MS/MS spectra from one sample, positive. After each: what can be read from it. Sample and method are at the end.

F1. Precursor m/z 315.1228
**S (>33%)** 105.0297,149.0578 [C9H9O2+ from *CCOC(=O)c1ccccc1]
**M (8-33%)** 150.0602
**W (<8%)** 106.0350
Assignment: [M+H]+ of C18H18O5, probably Diethylene glycol dibenzoate, O=C(OCCOCCOC(=O)c1ccccc1)c1ccccc1. A better scan would help confirm this. RT = 0.1 min.
Chance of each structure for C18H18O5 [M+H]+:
  Diethylene glycol dibenzoate, O=C(OCCOCCOC(=O)c1ccccc1)c1ccccc1: 0.83
  other: 0.17

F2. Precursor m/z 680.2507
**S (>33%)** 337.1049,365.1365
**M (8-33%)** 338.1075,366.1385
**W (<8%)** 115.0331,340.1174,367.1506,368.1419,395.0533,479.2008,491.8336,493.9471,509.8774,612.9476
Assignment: Candidate ion formulas, none certain: C39H38NO10+ (67% of fragment height). RT = 0.1 min

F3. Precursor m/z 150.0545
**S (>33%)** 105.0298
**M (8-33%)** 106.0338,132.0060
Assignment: Best ion formula, uncertain: C8H8NO2+. A better scan would help confirm this. RT = 0.1 min

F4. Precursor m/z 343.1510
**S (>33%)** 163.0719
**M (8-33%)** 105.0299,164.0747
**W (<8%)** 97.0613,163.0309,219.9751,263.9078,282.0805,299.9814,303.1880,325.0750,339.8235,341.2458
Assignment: Composition C20H23O5+; not identified further. A better scan would help confirm this. Some main peaks are unassigned, so the spectrum may be mixed. RT = 0.2 min

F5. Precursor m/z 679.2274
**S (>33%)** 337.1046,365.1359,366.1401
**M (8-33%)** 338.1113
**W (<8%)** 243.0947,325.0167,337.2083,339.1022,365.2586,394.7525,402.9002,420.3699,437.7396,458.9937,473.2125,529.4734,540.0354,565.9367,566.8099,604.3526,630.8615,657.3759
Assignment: Candidate ion formulas, none certain: C26H39N4O17+ (67% of fragment height). RT = 0.2 min

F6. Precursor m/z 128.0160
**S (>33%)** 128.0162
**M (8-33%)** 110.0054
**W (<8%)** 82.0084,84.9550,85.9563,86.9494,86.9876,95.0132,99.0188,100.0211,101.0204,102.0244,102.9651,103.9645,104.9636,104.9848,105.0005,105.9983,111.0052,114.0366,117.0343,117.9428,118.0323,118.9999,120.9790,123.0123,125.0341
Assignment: Tentatively Pyrithione, On1ccccc1=S (C5H5NOS, [M+H]+). RT = 0.2 min

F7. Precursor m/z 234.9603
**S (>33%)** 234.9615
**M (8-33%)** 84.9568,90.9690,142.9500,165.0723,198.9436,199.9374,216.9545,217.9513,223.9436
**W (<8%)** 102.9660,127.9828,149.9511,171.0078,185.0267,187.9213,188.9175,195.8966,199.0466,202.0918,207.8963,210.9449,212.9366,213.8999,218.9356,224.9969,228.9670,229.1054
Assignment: Best ion formula, uncertain: C7H8BrO4+. A better scan would help confirm this. RT = 0.2 min

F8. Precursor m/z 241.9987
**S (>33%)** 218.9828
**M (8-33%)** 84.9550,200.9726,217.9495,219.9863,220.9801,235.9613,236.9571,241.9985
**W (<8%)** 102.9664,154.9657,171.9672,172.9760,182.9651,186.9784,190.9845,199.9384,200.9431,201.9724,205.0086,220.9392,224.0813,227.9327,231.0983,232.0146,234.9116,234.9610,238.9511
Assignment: Reads as inorganic or metal-containing ion. RT = 0.2 min

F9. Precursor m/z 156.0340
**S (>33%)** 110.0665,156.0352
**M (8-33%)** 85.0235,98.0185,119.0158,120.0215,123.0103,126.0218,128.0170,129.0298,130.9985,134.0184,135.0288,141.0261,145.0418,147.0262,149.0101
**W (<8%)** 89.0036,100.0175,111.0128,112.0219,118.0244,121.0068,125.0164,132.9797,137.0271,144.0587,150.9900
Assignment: Best ion formula, uncertain: C5H12Cl2N+. RT = 0.3 min

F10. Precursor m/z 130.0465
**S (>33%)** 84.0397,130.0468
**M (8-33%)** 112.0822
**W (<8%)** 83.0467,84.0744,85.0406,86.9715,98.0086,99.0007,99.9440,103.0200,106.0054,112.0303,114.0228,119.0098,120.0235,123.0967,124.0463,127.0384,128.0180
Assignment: Composition C3H9NNaO3+; not identified further. A better scan would help confirm this. RT = 0.3 min

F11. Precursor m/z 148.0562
**S (>33%)** 130.0463 [C3H9NNaO3+ (loss of H2O)],148.0583 [C3H11NNaO4+ (precursor)]
**M (8-33%)** 84.0397,102.0505
**W (<8%)** 82.9934,85.0462,86.0549,87.0400,98.0071,101.0684,103.0159,105.0260,105.9578,109.0275,111.0399,113.0114,116.0070,117.0282,121.0114,126.0303,128.0376,131.0022,131.0524,132.0041,133.0345,137.0264,139.0367,140.0374
Assignment: Best ion formula, uncertain: C3H11NNaO4+. Another ion of the same compound would help confirm this. RT = 0.3 min

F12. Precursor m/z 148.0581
**S (>33%)** 102.0503,130.0477 [C3H9NNaO3+ (loss of H2O)],148.0593
**M (8-33%)** 84.0407 [C2H7NNaO+ (loss of CH2O2 + H2O)],105.0312,112.0423,127.0515,131.0511,133.0355
**W (<8%)** 85.0231,87.9883,88.0414,101.0684,103.0510,113.0217,118.0343,123.0099,129.0161,130.0989,132.1047,133.0150,136.0191
Assignment: Best ion formula, uncertain: C3H11NNaO4+. Another ion of the same compound would help confirm this. RT = 0.3 min

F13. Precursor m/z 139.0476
**S (>33%)** 121.0353 [C4H6N2NaO+ (loss of H2O)],139.0473 [C4H8N2NaO2+ (precursor)]
**W (<8%)** 93.0382,95.0592,97.0580,100.0185,102.0096,121.0079,122.0176,122.0425,131.0221,133.0434
Assignment: Composition C4H8N2NaO2+; not identified further. A better scan would help confirm this. RT = 0.3 min

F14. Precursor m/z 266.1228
**S (>33%)** 248.1109 [C10H18NO6+ (loss of H2O)]
**M (8-33%)** 130.0446,156.0775,192.9709,195.0126,195.0487 [C6H11O7+ (loss of C4H9N)],200.0420,206.0436,206.9979,230.0993 [C10H16NO5+ (loss of 2 H2O)],231.1044,249.1154,250.0443,250.1067,256.0787,258.0688,266.1211 [C10H20NO7+ (precursor)]
**W (<8%)** 98.0557,131.0018,147.0338,148.0469,150.0554 [C8H8NO2+ (loss of C2H12O5)],170.0315,184.0326,191.0344,206.1051,207.2196,255.0169
Assignment: Ion C10H20NO7+, likely [M+H]+ of C10H19NO7; structure open. A better scan would help confirm this. RT = 0.3 min

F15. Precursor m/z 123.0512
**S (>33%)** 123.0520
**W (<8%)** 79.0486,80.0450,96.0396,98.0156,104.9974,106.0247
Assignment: Best ion formula, uncertain: CH7N4O3+. RT = 0.3 min.
Chance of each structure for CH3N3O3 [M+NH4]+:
  Nitrourea, NC(=O)N[N+](=O)[O-]: 0.18
  other: 0.82

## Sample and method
Sample origin: Homo sapiens
MS platform: maXis
Study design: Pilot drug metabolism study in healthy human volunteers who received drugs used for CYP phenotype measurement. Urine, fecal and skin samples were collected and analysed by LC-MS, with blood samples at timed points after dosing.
Sample metadata: clinical group: healthy; material: skin
Study: DrugMetabolism
